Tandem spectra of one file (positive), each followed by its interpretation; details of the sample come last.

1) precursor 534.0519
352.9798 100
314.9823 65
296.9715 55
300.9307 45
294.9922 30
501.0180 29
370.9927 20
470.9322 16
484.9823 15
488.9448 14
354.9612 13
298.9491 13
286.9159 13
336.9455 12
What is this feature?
Likely inorganic or metal-containing ion. Estimated probability 0.80. Observed at 12.9 min.

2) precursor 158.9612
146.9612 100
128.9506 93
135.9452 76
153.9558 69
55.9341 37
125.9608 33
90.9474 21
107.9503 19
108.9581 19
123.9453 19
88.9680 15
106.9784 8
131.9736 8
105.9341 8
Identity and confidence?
Likely inorganic or metal-containing ion. Estimated probability 0.80. Observed at 13.0 min.

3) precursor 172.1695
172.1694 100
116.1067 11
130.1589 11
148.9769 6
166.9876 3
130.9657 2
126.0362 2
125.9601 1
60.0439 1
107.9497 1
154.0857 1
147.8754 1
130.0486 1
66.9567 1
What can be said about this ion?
[M+H]+ of C10H21NO; best candidate, uncertain: N,N-Dibutylacetamide, CCCCN(CCCC)C(C)=O. Likely class: Carboxylic acids and derivatives. Estimated probability 0.64. Observed at 13.1 min.
Candidates for C10H21NO [M+H]+, with the chance of each: N,N-Dibutylacetamide, CCCCN(CCCC)C(C)=O: 0.64; not listed: 0.36
Fragment ions: 172.1694 C10H22NO+ (precursor); 130.1589 C8H20N+ loss of C2H2O; 116.1067 C6H14NO+ loss of C4H8; 60.0439 C2H6NO+ loss of C8H16

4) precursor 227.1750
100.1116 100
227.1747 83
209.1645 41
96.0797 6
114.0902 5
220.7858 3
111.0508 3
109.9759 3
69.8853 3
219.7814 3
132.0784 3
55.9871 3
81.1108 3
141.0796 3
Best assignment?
Ion C12H23N2O2+, likely [M+H]+ of C12H22N2O2; structure open. This scan alone may not settle the call. Estimated probability 0.78. Observed at 13.4 min.
Fragment ions: 227.1747 C12H23N2O2+ (precursor); 209.1645 C12H21N2O+ loss of H2O; 114.0902 C6H12NO+ loss of C6H11NO; 100.1116 C6H14N+ loss of C6H9NO2; 96.0797 C6H10N+ loss of C6H13NO2

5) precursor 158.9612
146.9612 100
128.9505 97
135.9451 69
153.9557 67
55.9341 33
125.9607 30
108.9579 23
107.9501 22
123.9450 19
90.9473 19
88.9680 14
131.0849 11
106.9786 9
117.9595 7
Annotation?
Likely inorganic or metal-containing ion. Estimated probability 0.80. Observed at 13.6 min.

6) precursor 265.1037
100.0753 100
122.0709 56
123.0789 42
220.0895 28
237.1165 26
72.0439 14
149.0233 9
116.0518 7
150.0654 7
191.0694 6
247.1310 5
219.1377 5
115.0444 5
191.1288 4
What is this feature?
By mass alone: 150.0654 C7H8N3O+, 122.0709 C6H8N3+, 100.0753 C5H10NO+, 72.0439 C3H6NO+. Observed at 13.9 min.

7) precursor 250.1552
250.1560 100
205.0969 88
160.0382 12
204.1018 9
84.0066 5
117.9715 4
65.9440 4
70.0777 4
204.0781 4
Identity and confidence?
Formula candidates: C13H20N3O2+ (55% of fragment height). Precursor loses C2H7N to 205.0969. Observed at 14.0 min.

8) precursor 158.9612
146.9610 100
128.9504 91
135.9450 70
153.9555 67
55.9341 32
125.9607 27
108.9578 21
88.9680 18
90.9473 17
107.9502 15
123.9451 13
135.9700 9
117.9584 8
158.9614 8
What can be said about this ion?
Likely inorganic or metal-containing ion. Estimated probability 0.80. Observed at 14.1 min.

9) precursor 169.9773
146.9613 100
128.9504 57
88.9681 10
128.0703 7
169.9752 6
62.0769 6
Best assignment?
Likely inorganic or metal-containing ion. Estimated probability 0.80. Observed at 14.3 min.

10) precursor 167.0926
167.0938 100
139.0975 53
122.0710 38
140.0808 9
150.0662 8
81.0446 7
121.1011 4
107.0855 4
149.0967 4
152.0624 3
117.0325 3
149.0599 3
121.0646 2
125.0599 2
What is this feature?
Ion C7H11N4O+, likely [M+H]+ of C7H10N4O; structure open. Likely class: Diazines. Estimated probability 0.87. Observed at 14.5 min.
Candidates for C7H10N4O [M+H]+, with the chance of each: 4-amino-5-formamidomethyl-2-methylpyrimidine, Cc1ncc(CNC=O)c(N)n1: 0.37; not listed: 0.63
Fragment ions: 167.0938 C7H11N4O+ (precursor); 150.0662 C7H8N3O+ loss of NH3; 140.0808 C6H10N3O+ loss of HCN; 139.0975 C6H11N4+ loss of CO; 122.0710 C6H8N3+ loss of CH3NO; 81.0446 C4H5N2+ loss of C3H6N2O

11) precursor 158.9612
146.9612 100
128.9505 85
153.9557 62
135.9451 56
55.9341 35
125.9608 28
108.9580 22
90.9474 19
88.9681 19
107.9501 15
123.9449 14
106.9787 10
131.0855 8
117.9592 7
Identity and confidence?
Likely inorganic or metal-containing ion. Estimated probability 0.80. Observed at 14.6 min.

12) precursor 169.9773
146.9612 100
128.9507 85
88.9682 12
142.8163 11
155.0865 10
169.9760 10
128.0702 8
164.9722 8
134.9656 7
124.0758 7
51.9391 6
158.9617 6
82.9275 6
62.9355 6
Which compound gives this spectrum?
Likely inorganic or metal-containing ion. Estimated probability 0.80. Observed at 14.7 min.

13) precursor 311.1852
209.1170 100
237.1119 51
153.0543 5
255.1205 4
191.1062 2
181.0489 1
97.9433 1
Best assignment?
Ion C17H27O5+, likely [M+H]+ of C17H26O5; structure open. Estimated probability 0.83. Observed at 15.0 min.
Fragment ions: 237.1119 C13H17O4+ loss of C4H10O; 209.1170 C12H17O3+ loss of C5H10O2; 153.0543 C8H9O3+ loss of C9H18O2

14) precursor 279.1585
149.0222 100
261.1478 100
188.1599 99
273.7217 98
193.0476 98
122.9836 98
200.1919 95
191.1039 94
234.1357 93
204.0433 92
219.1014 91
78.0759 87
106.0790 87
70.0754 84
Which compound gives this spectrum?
Ion formula C16H23O4+; adduct and structure open. Observed at 15.2 min.

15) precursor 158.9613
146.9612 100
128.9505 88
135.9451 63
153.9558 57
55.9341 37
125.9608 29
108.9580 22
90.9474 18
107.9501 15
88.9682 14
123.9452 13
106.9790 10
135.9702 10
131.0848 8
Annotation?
Likely inorganic or metal-containing ion. Estimated probability 0.80. Observed at 15.3 min.

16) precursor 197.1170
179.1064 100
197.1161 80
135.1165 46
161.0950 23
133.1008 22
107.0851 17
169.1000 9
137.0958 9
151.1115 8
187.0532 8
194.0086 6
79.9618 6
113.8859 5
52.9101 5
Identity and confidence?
Tentatively Loliolide, CC1(C)CC(O)CC2(C)OC(=O)C=C12 or a related isomer (C11H16O3, [M+H]+). Estimated probability 0.53. Observed at 15.3 min.
Candidates for C11H16O3 [M+H]+, with the chance of each: Loliolide, CC1(C)CC(O)CC2(C)OC(=O)C=C12: 0.41; not listed: 0.59
Fragment ions: 197.1161 C11H17O3+ (precursor); 179.1064 C11H15O2+ loss of H2O; 161.0950 C11H13O+ loss of 2 H2O; 151.1115 C10H15O+ loss of CH2O2; 137.0958 C9H13O+ loss of C2H4O2; 135.1165 C10H15+ loss of CH2O3; 133.1008 C10H13+ loss of CH2O2 + H2O; 107.0851 C8H11+ loss of C3H6O3

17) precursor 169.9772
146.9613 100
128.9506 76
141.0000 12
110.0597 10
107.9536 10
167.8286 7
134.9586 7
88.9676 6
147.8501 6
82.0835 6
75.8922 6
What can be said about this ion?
Likely inorganic or metal-containing ion. Estimated probability 0.80. Observed at 15.4 min.

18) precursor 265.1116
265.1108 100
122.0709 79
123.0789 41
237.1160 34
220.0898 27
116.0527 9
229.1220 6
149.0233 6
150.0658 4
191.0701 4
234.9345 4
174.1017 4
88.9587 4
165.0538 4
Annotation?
Tentative composition C12H17N4OS+. Estimated probability 0.80. Observed at 15.6 min.
Fragment ions: 265.1108 C12H17N4OS+ (precursor); 237.1160 C11H17N4S+ loss of CO; 220.0898 C11H14N3S+ loss of CH3NO; 174.1017 C10H12N3+ loss of C2H5NOS; 150.0658 C7H8N3O+ loss of C5H9NS; 123.0789 C6H9N3+•; 122.0709 C6H8N3+ loss of C6H9NOS; 116.0527 C5H10NS+ loss of C7H7N3O

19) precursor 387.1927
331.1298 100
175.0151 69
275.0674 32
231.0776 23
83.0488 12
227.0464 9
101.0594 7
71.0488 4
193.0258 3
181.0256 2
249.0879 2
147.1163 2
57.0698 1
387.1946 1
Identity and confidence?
Formula candidates: C19H32O6P+ (100% of fragment height); C24H28NaO3+ (100% of fragment height). Assuming C19H32O6P+: main product ions: 331.1298 C15H24O6P+, 275.0674 C11H16O6P+, 231.0776 C10H16O4P+, 227.0464 C10H12O4P+, 175.0151 C6H8O4P+, 101.0594 C5H9O2+, 83.0488 C5H7O+. Precursor loses C4H8 to 331.1298. Observed at 16.1 min.

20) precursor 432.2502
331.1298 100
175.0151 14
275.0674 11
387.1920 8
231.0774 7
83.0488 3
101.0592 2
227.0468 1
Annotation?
Tentative composition C21H39NO6P+. Another ion of the same compound would help confirm this. Estimated probability 0.68. Observed at 16.1 min.
Fragment ions: 387.1920 C19H32O6P+ loss of C2H7N; 331.1298 C15H24O6P+ loss of C6H15N; 275.0674 C11H16O6P+ loss of C10H23N; 231.0774 C10H16O4P+; 175.0151 C6H8O4P+

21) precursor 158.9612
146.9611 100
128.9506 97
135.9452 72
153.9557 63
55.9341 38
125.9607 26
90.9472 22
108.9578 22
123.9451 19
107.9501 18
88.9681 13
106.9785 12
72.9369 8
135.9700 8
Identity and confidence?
Likely inorganic or metal-containing ion. Estimated probability 0.80. Observed at 16.2 min.

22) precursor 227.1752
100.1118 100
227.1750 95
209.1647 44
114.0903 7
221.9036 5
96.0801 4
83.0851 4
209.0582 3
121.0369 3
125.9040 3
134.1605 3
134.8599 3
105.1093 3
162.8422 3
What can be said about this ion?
Ion C12H23N2O2+, likely [M+H]+ of C12H22N2O2; structure open. Estimated probability 0.81. Observed at 16.2 min.
Candidates for C12H22N2O2 [M+H]+, with the chance of each: 1,8-diazacyclotetradecane-2,7-dione, O=C1CCCCC(=O)NCCCCCCN1: 0.37; not listed: 0.63
Fragment ions: 227.1750 C12H23N2O2+ (precursor); 209.1647 C12H21N2O+ loss of H2O; 114.0903 C6H12NO+ loss of C6H11NO; 100.1118 C6H14N+ loss of C6H9NO2; 96.0801 C6H10N+ loss of C6H13NO2; 83.0851 C6H11+ loss of C6H12N2O2

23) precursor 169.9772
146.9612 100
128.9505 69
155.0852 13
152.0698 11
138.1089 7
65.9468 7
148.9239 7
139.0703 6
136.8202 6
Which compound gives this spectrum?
Likely inorganic or metal-containing ion. Estimated probability 0.80. Observed at 16.2 min.

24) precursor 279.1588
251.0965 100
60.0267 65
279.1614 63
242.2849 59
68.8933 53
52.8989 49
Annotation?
Tentative composition C16H23O4+. Observed at 16.3 min.

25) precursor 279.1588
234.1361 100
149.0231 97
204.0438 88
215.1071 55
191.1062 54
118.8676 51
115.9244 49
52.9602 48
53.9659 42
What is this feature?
Ion C16H23O4+, likely [M+H]+ of C16H22O4; structure open. Observed at 16.6 min.

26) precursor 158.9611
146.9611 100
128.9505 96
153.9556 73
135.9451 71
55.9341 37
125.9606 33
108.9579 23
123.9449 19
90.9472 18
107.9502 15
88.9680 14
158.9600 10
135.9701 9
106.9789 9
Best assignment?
Likely inorganic or metal-containing ion. Estimated probability 0.80. Observed at 16.7 min.

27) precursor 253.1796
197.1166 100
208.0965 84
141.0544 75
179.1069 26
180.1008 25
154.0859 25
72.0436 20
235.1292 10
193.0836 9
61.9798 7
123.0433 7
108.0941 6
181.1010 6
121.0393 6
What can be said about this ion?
Ion C15H25O3+, likely [M+H]+ of C15H24O3; structure open. Estimated probability 0.87. Observed at 17.1 min.
Fragment ions: 197.1166 C11H17O3+ loss of C4H8; 179.1069 C11H15O2+ loss of C4H10O; 141.0544 C7H9O3+ loss of C8H16; 123.0433 C7H7O2+ loss of C8H18O

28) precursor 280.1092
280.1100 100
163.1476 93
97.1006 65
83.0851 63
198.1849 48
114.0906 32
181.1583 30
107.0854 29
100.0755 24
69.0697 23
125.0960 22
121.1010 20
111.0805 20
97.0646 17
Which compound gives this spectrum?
Formula candidates: C14H19NO3P+ (88% of fragment height). The first would be C14H18NO3P as [M+H]+. Assuming C14H19NO3P+: fragments: 163.1476 C12H19+, 121.1010 C9H13+, 107.0854 C8H11+, 97.1006 C7H13+, 83.0851 C6H11+, 69.0697 C5H9+. Observed at 17.3 min.

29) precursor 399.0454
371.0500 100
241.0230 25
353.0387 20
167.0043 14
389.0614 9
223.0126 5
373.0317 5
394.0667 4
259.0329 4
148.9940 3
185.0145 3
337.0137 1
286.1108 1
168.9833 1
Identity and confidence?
Precursor loses CO to 371.0500, CH2O2 to 353.0387. Observed at 17.4 min.

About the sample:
Acquired on: Q Exactive
Study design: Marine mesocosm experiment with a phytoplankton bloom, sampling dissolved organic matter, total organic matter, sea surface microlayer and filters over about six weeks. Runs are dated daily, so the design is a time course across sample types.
Sample: run type: blank
Project: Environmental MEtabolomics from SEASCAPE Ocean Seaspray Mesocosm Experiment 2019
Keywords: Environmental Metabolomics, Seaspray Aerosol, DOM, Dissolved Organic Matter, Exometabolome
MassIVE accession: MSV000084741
